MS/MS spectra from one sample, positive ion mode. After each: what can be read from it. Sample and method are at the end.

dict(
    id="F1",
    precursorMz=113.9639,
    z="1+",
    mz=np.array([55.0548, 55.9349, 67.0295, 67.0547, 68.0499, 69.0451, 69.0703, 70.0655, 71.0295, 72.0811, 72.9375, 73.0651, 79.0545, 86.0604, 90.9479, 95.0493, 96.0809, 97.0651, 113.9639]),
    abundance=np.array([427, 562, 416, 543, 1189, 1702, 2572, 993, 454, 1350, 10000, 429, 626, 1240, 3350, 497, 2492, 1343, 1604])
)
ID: Probably not a sample metabolite as such: iron adduct ion, FeC2H4NO+. (p = 0.97). RT 78 s.

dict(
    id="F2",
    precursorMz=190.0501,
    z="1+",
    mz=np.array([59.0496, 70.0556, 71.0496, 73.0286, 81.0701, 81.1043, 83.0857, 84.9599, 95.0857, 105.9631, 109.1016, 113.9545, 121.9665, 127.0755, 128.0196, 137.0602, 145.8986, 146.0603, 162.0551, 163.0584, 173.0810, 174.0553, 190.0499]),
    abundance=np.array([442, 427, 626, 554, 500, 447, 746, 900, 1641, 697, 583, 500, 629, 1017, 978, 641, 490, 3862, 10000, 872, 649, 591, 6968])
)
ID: C10H8NO3+; most likely C10H7NO3 as [M+H]+. No structure assigned. (p = 0.77). RT 80 s.
Chance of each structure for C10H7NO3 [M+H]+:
  Kynurenic acid, O=C(O)c1cc(=O)c2ccccc2[nH]1 (0.36)
  8-hydroxy-2-quinolinecarboxylic acid, O=C(O)c1ccc2cccc(O)c2n1 (0.05)
  none of these (0.59)
Peak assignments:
  146.0603 C9H8NO+
  162.0551 C9H8NO2+
  190.0499 C10H8NO3+ precursor

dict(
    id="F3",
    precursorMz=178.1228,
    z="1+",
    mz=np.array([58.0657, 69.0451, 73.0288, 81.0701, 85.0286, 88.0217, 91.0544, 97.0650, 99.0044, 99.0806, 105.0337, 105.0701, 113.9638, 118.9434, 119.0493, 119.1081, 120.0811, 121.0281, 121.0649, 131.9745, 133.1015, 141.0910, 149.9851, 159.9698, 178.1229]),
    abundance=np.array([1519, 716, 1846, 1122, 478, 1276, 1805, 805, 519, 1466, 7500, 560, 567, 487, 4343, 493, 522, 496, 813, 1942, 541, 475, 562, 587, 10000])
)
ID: Best ion formula, uncertain: C11H16NO+. (p = 0.66). RT 57 s.
Chance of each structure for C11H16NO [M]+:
  trimethyl(phenacyl)azanium, C[N+](C)(C)CC(=O)c1ccccc1 (0.20)
  none of these (0.80)
Peak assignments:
  58.0657 C3H8N+
  81.0701 C6H9+
  91.0544 C7H7+
  97.0650 C6H9O+
  99.0806 C6H11O+
  105.0337 C7H5O+
  105.0701 C8H9+
  119.0493 C8H7O+
  120.0811 C8H10N+
  121.0649 C8H9O+
  133.1015 C10H13+
  178.1229 C11H16NO+ precursor

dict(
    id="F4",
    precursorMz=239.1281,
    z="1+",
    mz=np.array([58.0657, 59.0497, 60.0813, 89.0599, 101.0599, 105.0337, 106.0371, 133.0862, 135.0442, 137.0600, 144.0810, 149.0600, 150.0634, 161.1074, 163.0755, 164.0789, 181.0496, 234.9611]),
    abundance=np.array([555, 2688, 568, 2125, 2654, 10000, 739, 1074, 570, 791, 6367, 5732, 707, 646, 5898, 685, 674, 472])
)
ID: Best ion formula, uncertain: C13H19O4+. (p = 0.71). RT 58 s.
Peak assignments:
  59.0497 C3H7O+
  89.0599 C4H9O2+
  101.0599 C5H9O2+
  105.0337 C7H5O+
  133.0862 C6H13O3+
  135.0442 C8H7O2+
  137.0600 C8H9O2+
  149.0600 C9H9O2+
  163.0755 C10H11O2+
  181.0496 C9H9O4+

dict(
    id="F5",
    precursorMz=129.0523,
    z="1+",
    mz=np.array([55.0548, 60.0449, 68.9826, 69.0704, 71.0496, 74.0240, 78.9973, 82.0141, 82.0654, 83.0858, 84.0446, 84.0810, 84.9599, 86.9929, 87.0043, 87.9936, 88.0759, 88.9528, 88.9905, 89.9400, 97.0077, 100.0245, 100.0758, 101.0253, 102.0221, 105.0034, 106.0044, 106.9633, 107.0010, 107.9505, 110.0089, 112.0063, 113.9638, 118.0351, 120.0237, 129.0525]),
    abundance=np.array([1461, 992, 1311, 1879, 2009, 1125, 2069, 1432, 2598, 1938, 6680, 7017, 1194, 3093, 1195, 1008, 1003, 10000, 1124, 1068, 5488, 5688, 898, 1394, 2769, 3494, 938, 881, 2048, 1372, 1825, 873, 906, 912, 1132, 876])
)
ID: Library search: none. Formula: undetermined. Precursor loses C3H6 to 87.0043. Small ions: 84.0446 C4H6NO+, 74.0240 C2H4NO2+, 60.0449 C2H6NO+. RT 73 s.

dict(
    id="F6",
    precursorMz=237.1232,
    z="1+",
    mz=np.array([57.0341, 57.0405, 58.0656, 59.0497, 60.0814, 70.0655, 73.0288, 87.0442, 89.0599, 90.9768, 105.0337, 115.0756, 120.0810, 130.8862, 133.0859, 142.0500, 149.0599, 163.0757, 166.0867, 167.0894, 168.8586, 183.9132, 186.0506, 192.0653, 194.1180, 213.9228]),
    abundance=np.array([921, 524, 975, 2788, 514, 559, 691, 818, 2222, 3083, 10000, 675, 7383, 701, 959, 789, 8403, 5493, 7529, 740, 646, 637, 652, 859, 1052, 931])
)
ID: Composition C12H17N2O3+; not identified further. This scan alone may not settle the call. (p = 0.94). RT 58 s.
Peak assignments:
  57.0341 C3H5O+
  58.0656 C3H8N+
  59.0497 C3H7O+
  60.0814 C3H10N+
  70.0655 C4H8N+
  73.0288 C3H5O2+
  87.0442 C4H7O2+
  105.0337 C7H5O+
  115.0756 C6H11O2+
  120.0810 C8H10N+
  142.0500 C6H8NO3+
  149.0599 C9H9O2+
  163.0757 C10H11O2+
  166.0867 C9H12NO2+
  192.0653 C10H10NO3+
  194.1180 C11H16NO2+

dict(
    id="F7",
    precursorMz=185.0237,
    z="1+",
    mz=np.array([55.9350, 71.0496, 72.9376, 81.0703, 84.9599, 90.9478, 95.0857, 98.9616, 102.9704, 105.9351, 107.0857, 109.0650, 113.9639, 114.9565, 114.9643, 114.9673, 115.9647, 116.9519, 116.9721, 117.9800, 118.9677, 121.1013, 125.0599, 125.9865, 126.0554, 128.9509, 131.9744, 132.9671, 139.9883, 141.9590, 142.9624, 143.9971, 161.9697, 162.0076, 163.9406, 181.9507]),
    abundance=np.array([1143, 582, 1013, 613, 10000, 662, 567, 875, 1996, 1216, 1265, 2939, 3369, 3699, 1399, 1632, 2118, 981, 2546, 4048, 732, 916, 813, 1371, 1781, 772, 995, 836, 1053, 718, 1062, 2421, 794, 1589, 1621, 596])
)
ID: Reads as inorganic or metal-containing ion. (p = 0.80). RT 75 s.

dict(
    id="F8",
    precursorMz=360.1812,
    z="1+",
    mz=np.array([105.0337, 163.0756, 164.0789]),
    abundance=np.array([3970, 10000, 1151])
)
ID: Tentatively Di(propylene glycol) dibenzoate, CC(COCC(C)OC(=O)c1ccccc1)OC(=O)c1ccccc1 (C20H22O5, [M+NH4]+). Class: Benzene and substituted derivatives. (p = 0.63). RT 69 s.
Chance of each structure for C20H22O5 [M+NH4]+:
  Di(propylene glycol) dibenzoate, CC(COCC(C)OC(=O)c1ccccc1)OC(=O)c1ccccc1 (0.63)
  2-(2-benzoyloxypropoxy)propyl benzoate, CC(COC(=O)c1ccccc1)OCC(C)OC(=O)c1ccccc1 (0.14)
  2-(1-benzoyloxypropan-2-yloxy)propyl benzoate, CC(COC(=O)c1ccccc1)OC(C)COC(=O)c1ccccc1 (0.06)
  3-(3-benzoyloxypropoxy)propyl benzoate, O=C(OCCCOCCCOC(=O)c1ccccc1)c1ccccc1 (0.04)
  none of these (0.13)
Peak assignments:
  105.0337 C7H5O+
  163.0756 C10H11O2+

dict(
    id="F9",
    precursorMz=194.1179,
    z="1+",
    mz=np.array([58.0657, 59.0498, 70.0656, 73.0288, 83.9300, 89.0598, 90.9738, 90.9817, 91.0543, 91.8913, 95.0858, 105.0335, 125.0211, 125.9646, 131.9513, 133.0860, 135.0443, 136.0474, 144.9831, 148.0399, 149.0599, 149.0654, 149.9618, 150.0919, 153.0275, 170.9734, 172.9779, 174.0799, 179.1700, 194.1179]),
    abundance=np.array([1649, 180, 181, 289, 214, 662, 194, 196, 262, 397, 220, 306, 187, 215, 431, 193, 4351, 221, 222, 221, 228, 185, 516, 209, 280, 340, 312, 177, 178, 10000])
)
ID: Best ion formula, uncertain: C11H16NO2+. (p = 0.66). RT 71 s.
Chance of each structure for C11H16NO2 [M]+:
  (3-carboxyphenyl)methyl-trimethylazanium, C[N+](C)(C)Cc1cccc(C(=O)O)c1 (0.36)
  (4-carboxyphenyl)methyl-trimethylazanium, C[N+](C)(C)Cc1ccc(C(=O)O)cc1 (0.05)
  none of these (0.59)
Peak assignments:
  58.0657 C3H8N+
  59.0498 C3H7O+
  70.0656 C4H8N+
  73.0288 C3H5O2+
  91.0543 C7H7+
  95.0858 C7H11+
  105.0335 C7H5O+
  135.0443 C8H7O2+
  149.0599 C9H9O2+
  150.0919 C9H12NO+
  194.1179 C11H16NO2+ precursor

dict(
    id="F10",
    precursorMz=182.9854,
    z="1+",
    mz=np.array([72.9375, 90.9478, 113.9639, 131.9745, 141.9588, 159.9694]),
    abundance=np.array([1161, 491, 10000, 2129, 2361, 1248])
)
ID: Reads as inorganic or metal-containing ion. (p = 0.80). RT 73 s.

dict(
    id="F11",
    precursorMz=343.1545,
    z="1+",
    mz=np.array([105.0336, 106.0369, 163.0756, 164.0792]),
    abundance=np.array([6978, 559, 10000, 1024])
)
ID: Tentatively Di(propylene glycol) dibenzoate, CC(COCC(C)OC(=O)c1ccccc1)OC(=O)c1ccccc1 (C20H22O5, [M+H]+). (p = 0.61). RT 80 s.
Chance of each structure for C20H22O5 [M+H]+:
  Di(propylene glycol) dibenzoate, CC(COCC(C)OC(=O)c1ccccc1)OC(=O)c1ccccc1 (0.61)
  2-(2-benzoyloxypropoxy)propyl benzoate, CC(COC(=O)c1ccccc1)OCC(C)OC(=O)c1ccccc1 (0.11)
  3-(3-benzoyloxypropoxy)propyl benzoate, O=C(OCCCOCCCOC(=O)c1ccccc1)c1ccccc1 (0.10)
  2-(1-benzoyloxypropan-2-yloxy)propyl benzoate, CC(COC(=O)c1ccccc1)OC(C)COC(=O)c1ccccc1 (0.09)
  none of these (0.09)
Peak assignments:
  105.0336 C7H5O+
  163.0756 C10H11O2+

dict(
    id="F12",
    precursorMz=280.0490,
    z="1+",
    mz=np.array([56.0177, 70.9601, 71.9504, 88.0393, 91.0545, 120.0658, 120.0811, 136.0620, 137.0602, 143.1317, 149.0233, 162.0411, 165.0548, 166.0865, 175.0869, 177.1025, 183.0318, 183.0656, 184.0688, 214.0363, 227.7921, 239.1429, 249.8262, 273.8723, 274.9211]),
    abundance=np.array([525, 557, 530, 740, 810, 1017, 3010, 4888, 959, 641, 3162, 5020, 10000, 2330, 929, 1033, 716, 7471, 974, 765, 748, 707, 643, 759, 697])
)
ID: Best ion formula, uncertain: C9H14NO7S+. This scan alone may not settle the call. RT 57 s.

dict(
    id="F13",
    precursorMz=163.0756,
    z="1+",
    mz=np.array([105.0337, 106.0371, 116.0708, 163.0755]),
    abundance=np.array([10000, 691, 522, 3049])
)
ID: C10H11O2+; most likely C10H10O2 as [M+H]+. No structure assigned. This scan alone may not settle the call. (p = 0.88). RT 77 s.
Chance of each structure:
  Allyl benzoate, C=CCOC(=O)c1ccccc1 as [M+H]+ (0.09)
  Benzoylacetone, CC(=O)CC(=O)c1ccccc1 as [M+H]+ (0.06)
  CC(C)C(=O)c1ccc(O)c(O)c1 as [M+H-H2O]+ (0.05)
  none of these (0.80)
Peak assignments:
  105.0337 C7H5O+
  163.0755 C10H11O2+ precursor

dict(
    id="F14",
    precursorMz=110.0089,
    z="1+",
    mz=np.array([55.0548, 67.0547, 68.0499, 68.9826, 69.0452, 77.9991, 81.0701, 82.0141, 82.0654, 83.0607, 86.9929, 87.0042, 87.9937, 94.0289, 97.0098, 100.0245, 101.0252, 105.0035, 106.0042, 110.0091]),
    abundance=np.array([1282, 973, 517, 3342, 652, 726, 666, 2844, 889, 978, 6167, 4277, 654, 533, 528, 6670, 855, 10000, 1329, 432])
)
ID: Probably not a sample metabolite as such: magnesium adduct ion, MgC3H4NO2+. (p = 0.96). RT 70 s.

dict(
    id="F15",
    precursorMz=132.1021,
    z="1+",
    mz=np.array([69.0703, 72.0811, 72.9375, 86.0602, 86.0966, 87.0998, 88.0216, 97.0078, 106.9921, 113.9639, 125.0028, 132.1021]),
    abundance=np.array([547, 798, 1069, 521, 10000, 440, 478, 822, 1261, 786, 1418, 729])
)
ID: C6H14NO2+; most likely C6H13NO2 as [M+H]+. No structure assigned. (p = 0.90). RT 78 s.
Chance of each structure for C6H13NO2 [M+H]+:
  Leucine, CC(C)CC(N)C(=O)O (0.06)
  Norleucine, CCCCC(N)C(=O)O (0.04)
  none of these (0.90)
Peak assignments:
  69.0703 C5H9+
  72.0811 C4H10N+
  86.0602 C4H8NO+
  86.0966 C5H12N+
  132.1021 C6H14NO2+ precursor

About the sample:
Organism or sample type: Mus musculus
Acquired on: Q Exactive
Material: feces
Method: C18 positive mode DDA Q Exactive
Project: Maternal Infant Mouse Antibiotics
Repository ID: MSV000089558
